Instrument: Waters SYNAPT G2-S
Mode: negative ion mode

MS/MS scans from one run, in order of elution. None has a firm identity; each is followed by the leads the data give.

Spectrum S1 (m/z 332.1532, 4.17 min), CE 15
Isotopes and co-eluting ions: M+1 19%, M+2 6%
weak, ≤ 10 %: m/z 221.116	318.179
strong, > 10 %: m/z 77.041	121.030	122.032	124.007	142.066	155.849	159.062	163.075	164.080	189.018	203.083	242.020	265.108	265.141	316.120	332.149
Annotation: Unknown.

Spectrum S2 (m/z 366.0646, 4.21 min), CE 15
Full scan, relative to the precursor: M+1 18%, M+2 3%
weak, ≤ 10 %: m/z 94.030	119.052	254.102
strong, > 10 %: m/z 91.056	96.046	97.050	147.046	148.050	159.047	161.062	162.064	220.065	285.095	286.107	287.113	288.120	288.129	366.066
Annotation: Neutral losses: SO3 to 286.107.

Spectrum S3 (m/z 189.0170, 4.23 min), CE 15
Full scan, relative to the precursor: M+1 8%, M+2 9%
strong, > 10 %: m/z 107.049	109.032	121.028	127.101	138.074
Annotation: Best ion formula, uncertain: C8H4F3O2-. Much of the strong signal is not assigned to this ion.

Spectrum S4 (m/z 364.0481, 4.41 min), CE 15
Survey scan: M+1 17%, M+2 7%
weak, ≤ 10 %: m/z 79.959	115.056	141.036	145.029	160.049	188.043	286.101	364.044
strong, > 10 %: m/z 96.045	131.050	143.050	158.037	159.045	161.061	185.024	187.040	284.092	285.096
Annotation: Neutral losses: SO3 to 284.092.

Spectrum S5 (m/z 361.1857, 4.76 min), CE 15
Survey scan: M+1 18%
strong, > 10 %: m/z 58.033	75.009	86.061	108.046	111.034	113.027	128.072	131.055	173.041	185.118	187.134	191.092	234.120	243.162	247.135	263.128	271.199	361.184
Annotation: Best ion formula, uncertain: C17H29O8-. May be an in-source fragment.

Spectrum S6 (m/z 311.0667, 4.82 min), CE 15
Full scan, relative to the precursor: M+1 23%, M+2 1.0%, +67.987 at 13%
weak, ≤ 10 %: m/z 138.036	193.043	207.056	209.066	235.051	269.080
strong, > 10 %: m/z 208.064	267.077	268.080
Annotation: Neutral losses: CO2 to 267.077. Tentative formulas, best first: C16H11N2O5-, score 0.61. If right, neutral C16H12N2O5, [M-H]-. Under C16H11N2O5-: peaks explained: 267.077 C15H11N2O3-, 207.056 C13H7N2O-.

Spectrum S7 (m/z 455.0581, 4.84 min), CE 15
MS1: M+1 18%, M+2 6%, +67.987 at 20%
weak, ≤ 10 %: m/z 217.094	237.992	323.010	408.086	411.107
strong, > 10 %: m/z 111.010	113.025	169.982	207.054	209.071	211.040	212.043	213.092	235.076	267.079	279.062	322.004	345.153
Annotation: Unknown.

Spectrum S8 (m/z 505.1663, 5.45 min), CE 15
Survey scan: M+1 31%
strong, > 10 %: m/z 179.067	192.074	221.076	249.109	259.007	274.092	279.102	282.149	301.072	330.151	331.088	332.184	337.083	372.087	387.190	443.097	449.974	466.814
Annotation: Not annotated.

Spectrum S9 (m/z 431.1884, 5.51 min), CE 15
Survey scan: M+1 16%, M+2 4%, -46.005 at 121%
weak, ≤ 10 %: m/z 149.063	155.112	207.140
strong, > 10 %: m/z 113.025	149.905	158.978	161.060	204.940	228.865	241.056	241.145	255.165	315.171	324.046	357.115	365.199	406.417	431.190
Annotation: No annotation.

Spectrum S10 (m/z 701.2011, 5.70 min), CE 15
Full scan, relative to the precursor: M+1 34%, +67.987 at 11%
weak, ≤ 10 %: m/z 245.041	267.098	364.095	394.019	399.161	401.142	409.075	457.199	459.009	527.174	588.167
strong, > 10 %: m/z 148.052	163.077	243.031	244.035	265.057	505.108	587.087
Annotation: Tentative formulas, best first: C40H28F3N4O5-, score 0.51. If right, neutral C40H29F3N4O5, [M-H]-.

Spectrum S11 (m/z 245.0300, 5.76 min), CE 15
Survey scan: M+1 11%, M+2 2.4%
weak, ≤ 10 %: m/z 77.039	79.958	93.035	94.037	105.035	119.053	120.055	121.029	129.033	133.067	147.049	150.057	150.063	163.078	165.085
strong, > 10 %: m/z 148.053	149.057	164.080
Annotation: Composition C10H11O5S-; not identified further. What was isolated is the M+2 isotope of that ion.

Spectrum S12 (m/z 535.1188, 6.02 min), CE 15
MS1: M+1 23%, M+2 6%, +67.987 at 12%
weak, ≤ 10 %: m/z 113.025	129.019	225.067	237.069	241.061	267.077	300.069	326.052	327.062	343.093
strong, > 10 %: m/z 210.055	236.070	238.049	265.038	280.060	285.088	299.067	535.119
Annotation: Unknown.

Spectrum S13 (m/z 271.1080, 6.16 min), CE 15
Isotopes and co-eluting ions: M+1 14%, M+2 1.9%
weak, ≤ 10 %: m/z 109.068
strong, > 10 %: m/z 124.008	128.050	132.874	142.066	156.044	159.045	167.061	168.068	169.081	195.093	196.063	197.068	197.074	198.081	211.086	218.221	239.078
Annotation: Neutral losses: C2H4O2 to 211.086, C5H7NO3 to 142.066.

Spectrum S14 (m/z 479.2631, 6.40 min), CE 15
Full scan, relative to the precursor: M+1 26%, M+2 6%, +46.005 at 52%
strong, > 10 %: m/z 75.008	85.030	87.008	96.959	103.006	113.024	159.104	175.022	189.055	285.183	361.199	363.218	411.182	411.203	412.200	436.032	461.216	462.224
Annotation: Best ion formula, uncertain: C26H39O8-. This ion alone may not settle the call.

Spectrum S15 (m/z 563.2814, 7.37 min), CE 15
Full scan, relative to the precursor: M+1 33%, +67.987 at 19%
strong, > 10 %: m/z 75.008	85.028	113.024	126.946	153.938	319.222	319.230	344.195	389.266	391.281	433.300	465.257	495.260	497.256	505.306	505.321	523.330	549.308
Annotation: Unassigned.

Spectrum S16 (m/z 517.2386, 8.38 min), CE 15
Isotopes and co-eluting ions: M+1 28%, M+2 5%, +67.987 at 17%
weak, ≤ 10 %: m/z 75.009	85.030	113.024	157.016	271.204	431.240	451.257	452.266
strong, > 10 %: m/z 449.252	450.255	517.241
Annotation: Tentative formulas, best first: C27H37N2O6S-, score 0.08.

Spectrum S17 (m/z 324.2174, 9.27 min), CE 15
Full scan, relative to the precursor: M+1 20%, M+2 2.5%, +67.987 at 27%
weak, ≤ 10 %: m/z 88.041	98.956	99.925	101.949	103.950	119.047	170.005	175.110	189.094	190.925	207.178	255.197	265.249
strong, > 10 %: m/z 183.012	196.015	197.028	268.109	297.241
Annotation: Best ion formula, uncertain: C18H30NO4-. Much of the strong signal is not assigned to this ion.

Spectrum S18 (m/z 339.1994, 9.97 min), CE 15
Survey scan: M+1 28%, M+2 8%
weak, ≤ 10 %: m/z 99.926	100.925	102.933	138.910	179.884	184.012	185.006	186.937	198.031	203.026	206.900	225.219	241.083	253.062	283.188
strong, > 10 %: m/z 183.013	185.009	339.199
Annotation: Likely formula C19H32O3S ([M-H]-, ion C19H31O3S-).
Peak formulas, by exact mass: m/z 183.013 C8H7O3S-; m/z 339.199 precursor
Ranked candidates for C19H32O3S [M-H]-: 4-tridecylbenzenesulfonic acid, CCCCCCCCCCCCCc1ccc(S(=O)(=O)O)cc1: 37%; 4-tridecan-3-ylbenzenesulfonic acid, CCCCCCCCCCC(CC)c1ccc(S(=O)(=O)O)cc1: 3%; something else: 60%

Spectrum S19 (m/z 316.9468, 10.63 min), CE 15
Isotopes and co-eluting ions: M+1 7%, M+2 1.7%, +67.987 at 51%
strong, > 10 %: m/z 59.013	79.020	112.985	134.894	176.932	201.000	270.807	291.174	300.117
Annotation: No annotation.

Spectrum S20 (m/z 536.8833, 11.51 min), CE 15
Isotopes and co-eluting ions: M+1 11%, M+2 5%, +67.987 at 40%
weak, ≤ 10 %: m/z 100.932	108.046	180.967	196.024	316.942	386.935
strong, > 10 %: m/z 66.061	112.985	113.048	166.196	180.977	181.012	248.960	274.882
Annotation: Reads as inorganic or metal-containing ion.

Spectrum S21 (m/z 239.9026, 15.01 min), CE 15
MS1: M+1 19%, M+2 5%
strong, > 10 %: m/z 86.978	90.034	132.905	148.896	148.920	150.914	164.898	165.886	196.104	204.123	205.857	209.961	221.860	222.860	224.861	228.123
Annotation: Reads as inorganic or metal-containing ion. A better scan would help confirm this.
